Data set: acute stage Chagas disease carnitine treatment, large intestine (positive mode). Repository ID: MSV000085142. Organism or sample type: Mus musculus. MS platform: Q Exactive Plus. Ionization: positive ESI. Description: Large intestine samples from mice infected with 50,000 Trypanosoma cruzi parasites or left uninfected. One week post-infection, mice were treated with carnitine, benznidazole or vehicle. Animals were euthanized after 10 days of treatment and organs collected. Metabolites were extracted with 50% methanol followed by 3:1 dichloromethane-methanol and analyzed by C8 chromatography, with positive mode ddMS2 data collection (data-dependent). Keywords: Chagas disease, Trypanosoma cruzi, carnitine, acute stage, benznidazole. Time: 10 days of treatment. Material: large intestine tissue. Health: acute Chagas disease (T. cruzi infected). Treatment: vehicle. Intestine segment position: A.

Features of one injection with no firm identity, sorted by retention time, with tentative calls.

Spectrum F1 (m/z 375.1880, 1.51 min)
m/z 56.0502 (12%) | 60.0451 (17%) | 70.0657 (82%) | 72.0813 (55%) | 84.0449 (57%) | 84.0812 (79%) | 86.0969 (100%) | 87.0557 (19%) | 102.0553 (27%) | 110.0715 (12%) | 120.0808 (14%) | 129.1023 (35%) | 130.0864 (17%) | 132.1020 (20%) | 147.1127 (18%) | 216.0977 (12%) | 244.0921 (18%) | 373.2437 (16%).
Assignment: Main product ions: 86.0969 C5H12N+, 84.0812 C5H10N+, 84.0449 C4H6NO+, 70.0657 C4H8N+. Ion C15H27N4O7+, likely [M+H]+ of C15H26N4O7; structure open.
Chance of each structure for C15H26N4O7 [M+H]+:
  Gln-Asp-Ile, CCC(C)C(NC(=O)C(CC(=O)O)NC(=O)C(N)CCC(N)=O)C(=O)O: 0.07
  Asn-Glu-Ile, CCC(C)C(NC(=O)C(CCC(=O)O)NC(=O)C(N)CC(N)=O)C(=O)O: 0.03
  not listed: 0.90

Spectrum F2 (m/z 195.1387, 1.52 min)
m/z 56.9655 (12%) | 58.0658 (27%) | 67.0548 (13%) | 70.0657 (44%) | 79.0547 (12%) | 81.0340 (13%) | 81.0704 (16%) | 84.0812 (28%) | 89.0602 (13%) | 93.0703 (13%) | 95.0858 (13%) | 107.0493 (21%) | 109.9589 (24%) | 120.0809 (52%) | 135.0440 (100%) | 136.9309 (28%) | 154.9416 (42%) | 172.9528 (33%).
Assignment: Small ions: 81.0704 C6H9+, 81.0340 C5H5O+, 58.0658 C3H8N+. No formula scored well. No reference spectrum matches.

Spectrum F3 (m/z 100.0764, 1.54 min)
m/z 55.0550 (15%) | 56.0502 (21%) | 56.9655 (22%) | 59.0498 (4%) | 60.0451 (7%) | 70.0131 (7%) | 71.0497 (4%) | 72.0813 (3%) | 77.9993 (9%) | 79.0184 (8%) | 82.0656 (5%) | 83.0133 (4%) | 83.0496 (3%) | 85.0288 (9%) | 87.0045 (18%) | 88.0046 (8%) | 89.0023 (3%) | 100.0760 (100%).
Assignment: Precursor loses NH3 to 83.0496, H2O to 82.0656, CO to 72.0813, CH3NO to 55.0550. Assigned ions: 82.0656 C5H8N+, 60.0451 C2H6NO+, 56.0502 C3H6N+, 55.0550 C4H7+. Ion C5H10NO+, likely [M+H]+ of C5H9NO; structure open.

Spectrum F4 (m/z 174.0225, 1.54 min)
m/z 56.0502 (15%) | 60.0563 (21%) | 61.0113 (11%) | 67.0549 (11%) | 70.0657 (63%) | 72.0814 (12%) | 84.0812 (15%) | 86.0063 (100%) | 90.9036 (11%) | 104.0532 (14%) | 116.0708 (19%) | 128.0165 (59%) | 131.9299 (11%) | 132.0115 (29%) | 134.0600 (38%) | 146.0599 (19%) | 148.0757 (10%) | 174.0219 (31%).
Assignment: Precursor loses C2H2O to 132.0115, CH2O2 to 128.0165. Ion formula C6H8NO3S+; adduct and structure open. A better scan would help confirm this.
Chance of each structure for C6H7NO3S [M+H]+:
  7-oxo-4-thia-1-azabicyclo[3.2.0]heptane-2-carboxylic acid, O=C(O)C1CSC2CC(=O)N21: 0.14
  CC(=O)C1=NC(C(=O)O)CS1 (in silico): 0.13
  7-oxo-4-thia-1-azabicyclo[3.2.0]heptane-3-carboxylic acid, O=C(O)C1CN2C(=O)CC2S1: 0.03
  not listed: 0.70

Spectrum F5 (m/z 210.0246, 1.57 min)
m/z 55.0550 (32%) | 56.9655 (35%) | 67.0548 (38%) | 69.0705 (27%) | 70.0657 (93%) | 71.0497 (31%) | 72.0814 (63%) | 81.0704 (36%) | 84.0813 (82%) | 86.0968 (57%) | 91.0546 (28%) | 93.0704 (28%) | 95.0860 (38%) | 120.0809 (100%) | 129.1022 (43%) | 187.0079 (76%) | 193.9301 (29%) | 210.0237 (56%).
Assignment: No formula scored well. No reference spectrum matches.

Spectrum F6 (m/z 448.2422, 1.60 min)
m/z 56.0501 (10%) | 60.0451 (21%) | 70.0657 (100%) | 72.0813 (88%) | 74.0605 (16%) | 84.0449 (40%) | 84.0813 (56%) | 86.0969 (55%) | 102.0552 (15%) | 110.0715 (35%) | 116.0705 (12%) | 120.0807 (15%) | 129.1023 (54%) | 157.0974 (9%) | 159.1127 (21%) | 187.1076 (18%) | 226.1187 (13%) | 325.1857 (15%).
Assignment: Assigned ions: 84.0813 C5H10N+, 72.0813 C4H10N+, 70.0657 C4H8N+. Best ion formula, uncertain: C18H34N5O8+.

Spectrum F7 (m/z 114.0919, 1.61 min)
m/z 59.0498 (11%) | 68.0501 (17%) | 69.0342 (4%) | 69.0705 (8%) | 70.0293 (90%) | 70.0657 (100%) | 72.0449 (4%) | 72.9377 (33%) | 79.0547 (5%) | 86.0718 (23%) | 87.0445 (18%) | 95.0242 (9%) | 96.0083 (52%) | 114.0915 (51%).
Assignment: Precursor loses C2H6O to 68.0501. Main product ions: 70.0657 C4H8N+, 70.0293 C3H4NO+. Ion C6H12NO+, likely [M+H]+ of C6H11NO; structure open.
Chance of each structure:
  Aminocaproic acid, NCCCCCC(=O)O as [M+H-H2O]+: 0.07
  2,4,5-trimethyl-2,5-dihydro-1,3-oxazole, CC1=NC(C)OC1C as [M+H]+: 0.04
  2-[[(1E)-buta-1,3-dienyl]amino]ethanol, C=CC=CNCCO as [M+H]+: 0.03
  not listed: 0.86

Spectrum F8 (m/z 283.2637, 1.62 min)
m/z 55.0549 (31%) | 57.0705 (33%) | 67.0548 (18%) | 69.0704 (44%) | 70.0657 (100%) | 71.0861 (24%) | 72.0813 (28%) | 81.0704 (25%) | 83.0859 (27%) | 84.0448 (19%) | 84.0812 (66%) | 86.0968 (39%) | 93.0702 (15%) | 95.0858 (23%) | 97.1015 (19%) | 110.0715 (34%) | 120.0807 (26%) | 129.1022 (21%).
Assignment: Small ions: 70.0657 C4H8N+, 69.0704 C5H9+, 57.0705 C4H9+. No formula scored well. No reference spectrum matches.

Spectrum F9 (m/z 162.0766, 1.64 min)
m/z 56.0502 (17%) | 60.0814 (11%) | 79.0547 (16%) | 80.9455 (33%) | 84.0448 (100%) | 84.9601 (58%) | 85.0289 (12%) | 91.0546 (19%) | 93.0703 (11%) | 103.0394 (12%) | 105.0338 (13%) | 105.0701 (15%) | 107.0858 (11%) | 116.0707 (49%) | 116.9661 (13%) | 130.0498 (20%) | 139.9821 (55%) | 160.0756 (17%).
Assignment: Precursor loses CH4O to 130.0498, CH2O2 to 116.0707. Assigned ions: 116.0707 C5H10NO2+, 84.0448 C4H6NO+. [M+H]+ of C6H11NO4; best candidate, uncertain: Glutamic acid gamma methyl ester, COC(=O)CCC(N)C(=O)O.

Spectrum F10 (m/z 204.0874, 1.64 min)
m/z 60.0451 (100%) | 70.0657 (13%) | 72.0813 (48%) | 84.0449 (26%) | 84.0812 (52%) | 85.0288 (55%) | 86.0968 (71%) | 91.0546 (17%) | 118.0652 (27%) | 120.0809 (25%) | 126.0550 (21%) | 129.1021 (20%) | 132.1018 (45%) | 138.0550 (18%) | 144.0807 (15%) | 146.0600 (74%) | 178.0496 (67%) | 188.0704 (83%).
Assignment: Best ion formula, uncertain: C8H14NO5+. A better scan would help confirm this.
Chance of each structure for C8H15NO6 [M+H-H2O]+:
  N-acetylglucosamine, CC(=O)NC1C(O)OC(CO)C(O)C1O: 0.07
  N-Acetyl-glucopyranosylamine, CC(=O)NC1OC(CO)C(O)C(O)C1O: 0.04
  not listed: 0.89

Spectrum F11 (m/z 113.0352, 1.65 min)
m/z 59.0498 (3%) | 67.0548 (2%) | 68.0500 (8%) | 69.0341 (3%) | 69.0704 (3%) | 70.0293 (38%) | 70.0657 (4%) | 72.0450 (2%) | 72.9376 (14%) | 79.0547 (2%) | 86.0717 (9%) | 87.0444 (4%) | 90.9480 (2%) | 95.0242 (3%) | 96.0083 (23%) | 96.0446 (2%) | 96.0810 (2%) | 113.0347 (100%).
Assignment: Precursor loses NH3 to 96.0083, HNCO to 70.0293. Likely Uracil, O=c1cc[nH]c(=O)[nH]1 (C4H4N2O2, [M+H]+).
Chance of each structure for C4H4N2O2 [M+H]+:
  Uracil, O=c1cc[nH]c(=O)[nH]1: 0.75
  not listed: 0.25

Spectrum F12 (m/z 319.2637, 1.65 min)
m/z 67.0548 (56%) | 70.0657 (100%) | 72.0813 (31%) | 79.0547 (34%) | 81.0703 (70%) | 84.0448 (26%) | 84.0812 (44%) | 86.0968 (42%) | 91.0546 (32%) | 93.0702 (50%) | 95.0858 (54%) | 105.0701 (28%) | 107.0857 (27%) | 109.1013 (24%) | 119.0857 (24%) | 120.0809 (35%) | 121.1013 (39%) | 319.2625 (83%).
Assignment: Small ions: 81.0703 C6H9+, 70.0657 C4H8N+, 67.0548 C5H7+. No formula scored well. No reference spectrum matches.

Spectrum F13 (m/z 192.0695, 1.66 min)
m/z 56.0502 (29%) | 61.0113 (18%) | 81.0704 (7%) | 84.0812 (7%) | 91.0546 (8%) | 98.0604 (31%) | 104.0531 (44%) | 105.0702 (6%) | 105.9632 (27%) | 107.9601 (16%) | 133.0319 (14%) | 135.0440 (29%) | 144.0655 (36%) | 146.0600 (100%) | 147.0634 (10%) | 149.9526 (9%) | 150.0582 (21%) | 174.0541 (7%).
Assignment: Precursor loses C2H2O to 150.0582, CH4S to 144.0655. Main product ions: 144.0655 C6H10NO3+, 104.0531 C4H10NS+, 98.0604 C5H8NO+, 56.0502 C3H6N+. Best ion formula, uncertain: C7H14NO3S+.

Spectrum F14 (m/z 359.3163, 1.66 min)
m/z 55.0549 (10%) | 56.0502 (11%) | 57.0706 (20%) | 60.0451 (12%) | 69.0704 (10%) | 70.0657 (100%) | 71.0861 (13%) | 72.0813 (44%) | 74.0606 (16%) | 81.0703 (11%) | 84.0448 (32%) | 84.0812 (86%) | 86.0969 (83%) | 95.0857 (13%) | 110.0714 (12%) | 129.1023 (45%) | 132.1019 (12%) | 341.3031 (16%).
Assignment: Small ions: 86.0969 C5H12N+, 84.0812 C5H10N+, 70.0657 C4H8N+. No formula scored well. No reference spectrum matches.

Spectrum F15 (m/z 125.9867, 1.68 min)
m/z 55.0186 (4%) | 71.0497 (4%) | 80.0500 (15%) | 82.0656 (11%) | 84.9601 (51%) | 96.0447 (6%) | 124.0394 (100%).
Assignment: No formula scored well. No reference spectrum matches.

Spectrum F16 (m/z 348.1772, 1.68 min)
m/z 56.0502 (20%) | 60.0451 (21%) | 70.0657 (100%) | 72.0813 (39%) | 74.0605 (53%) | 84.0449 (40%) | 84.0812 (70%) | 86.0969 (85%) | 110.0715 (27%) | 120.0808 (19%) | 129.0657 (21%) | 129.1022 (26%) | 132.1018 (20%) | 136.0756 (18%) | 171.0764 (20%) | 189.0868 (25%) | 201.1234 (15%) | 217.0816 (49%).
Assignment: Peaks explained: 86.0969 C5H12N+, 84.0812 C5H10N+, 70.0657 C4H8N+. Ion C14H26N3O7+, likely [M+H]+ of C14H25N3O7; structure open.
Chance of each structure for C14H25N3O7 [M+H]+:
  Thr-Asp-Leu, CC(C)CC(NC(=O)C(CC(=O)O)NC(=O)C(N)C(C)O)C(=O)O: 0.08
  Thr-Asp-Ile, CCC(C)C(NC(=O)C(CC(=O)O)NC(=O)C(N)C(C)O)C(=O)O: 0.05
  Ser-Glu-Leu, CC(C)CC(NC(=O)C(CCC(=O)O)NC(=O)C(N)CO)C(=O)O: 0.05
  not listed: 0.82

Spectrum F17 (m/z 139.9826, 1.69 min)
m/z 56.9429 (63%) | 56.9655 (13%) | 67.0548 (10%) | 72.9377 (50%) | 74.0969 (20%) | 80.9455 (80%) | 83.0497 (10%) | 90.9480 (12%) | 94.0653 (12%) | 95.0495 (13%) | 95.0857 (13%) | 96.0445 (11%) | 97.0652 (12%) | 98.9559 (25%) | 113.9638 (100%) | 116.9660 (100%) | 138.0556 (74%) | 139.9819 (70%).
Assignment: Likely inorganic or metal-containing ion. A better scan would help confirm this.

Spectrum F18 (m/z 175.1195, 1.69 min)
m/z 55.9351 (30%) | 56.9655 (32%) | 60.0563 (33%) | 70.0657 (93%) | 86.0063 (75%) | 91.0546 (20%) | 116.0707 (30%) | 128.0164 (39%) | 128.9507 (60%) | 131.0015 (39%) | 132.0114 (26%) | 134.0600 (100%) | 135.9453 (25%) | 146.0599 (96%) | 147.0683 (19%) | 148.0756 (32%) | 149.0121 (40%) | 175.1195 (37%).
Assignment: Peaks explained: 116.0707 C5H10NO2+, 70.0657 C4H8N+. Best ion formula, uncertain: C6H15N4O2+. Some main peaks are unassigned, so the spectrum may be mixed.

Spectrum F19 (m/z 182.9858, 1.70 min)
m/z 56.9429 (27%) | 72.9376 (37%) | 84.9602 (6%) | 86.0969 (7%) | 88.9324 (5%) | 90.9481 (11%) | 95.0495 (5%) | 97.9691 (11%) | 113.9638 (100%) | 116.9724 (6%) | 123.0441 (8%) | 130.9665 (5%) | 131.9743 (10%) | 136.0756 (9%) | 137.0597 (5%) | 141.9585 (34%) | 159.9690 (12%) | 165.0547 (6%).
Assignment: Likely inorganic or metal-containing ion.

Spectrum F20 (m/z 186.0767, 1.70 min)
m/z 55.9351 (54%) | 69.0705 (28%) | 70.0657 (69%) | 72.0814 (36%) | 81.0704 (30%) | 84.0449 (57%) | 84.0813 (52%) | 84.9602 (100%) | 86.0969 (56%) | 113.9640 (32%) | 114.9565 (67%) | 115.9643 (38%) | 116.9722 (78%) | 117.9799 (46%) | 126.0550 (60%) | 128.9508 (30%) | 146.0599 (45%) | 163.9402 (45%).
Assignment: Precursor loses C2H4O2 to 126.0550. Best ion formula, uncertain: C8H12NO4+. A better scan would help confirm this. Some main peaks are unassigned, so the spectrum may be mixed.

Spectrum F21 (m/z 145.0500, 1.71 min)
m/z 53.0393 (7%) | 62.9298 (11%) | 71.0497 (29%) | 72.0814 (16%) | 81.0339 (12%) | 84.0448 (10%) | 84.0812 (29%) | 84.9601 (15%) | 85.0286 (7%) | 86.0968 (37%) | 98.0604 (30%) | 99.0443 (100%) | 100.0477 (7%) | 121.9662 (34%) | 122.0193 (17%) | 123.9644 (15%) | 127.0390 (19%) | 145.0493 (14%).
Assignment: Precursor loses H2O to 127.0390, CH2O2 to 99.0443, CH2O2 + H2O to 81.0339, C2H2O3 to 71.0497. Small ions: 84.0448 C4H6NO+, 81.0339 C5H5O+, 71.0497 C4H7O+. No formula scored well. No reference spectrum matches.

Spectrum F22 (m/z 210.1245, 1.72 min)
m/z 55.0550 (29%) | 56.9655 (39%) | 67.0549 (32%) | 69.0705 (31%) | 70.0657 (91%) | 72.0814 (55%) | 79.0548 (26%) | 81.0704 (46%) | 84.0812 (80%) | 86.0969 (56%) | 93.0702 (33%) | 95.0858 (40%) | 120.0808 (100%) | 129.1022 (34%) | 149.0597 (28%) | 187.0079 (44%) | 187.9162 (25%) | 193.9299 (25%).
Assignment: Small ions: 120.0808 C8H10N+, 84.0812 C5H10N+, 70.0657 C4H8N+. Ranked ion formulas (unconfirmed): C10H16N3O2+ (82% of fragment height). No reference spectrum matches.

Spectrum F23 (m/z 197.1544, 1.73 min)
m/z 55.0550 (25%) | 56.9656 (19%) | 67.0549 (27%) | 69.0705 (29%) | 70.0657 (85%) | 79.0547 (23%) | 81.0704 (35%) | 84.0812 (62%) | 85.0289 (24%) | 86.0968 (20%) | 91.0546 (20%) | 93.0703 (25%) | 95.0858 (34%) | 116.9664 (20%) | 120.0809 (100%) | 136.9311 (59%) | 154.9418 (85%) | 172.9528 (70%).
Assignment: Small ions: 95.0858 C7H11+, 81.0704 C6H9+, 69.0705 C5H9+. No formula scored well. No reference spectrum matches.

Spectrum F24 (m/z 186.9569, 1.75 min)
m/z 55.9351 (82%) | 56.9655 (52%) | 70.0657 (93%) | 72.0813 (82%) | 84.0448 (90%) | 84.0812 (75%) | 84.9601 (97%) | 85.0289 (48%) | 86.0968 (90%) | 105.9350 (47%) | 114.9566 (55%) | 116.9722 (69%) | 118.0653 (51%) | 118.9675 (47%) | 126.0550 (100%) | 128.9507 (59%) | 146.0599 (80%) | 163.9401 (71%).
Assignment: Likely inorganic or metal-containing ion. A better scan would help confirm this.

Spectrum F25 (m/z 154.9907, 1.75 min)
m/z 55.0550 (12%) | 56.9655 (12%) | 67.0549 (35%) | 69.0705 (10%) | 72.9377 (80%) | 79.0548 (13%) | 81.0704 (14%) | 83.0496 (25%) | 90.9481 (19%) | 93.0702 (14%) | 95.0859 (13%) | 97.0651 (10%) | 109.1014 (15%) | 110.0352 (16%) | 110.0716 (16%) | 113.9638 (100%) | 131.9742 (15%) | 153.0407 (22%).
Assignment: Probably not a sample metabolite as such: iron adduct ion, FeC4H7N2O+.
